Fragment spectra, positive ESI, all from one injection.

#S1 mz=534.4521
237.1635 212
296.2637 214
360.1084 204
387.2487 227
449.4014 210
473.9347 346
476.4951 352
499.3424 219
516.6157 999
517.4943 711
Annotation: Ion formula probably C33H60NO4+. A better scan would help confirm this. RT = 5087 s

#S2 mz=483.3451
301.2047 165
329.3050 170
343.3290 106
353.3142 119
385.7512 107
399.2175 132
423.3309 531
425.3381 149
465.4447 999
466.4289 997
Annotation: Ion formula probably C29H48NaO4+. Another ion of the same compound would help confirm this. Much of the strong signal is not assigned to this ion. RT = 5090 s

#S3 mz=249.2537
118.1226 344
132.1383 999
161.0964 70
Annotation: Fragments with one fitting formula: 132.1383 C7H18NO+, 118.1226 C6H16NO+. RT = 5085 s

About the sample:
Source: Homo sapiens
Instrument: LTQ Orbitrap Velos
Study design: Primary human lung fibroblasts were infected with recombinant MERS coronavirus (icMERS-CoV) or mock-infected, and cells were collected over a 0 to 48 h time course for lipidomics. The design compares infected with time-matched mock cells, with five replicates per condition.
Material: primary lung fibroblasts
Method: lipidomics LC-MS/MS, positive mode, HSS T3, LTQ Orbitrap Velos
Time: 0 h
Treatment: mock infection (no virus)
Title: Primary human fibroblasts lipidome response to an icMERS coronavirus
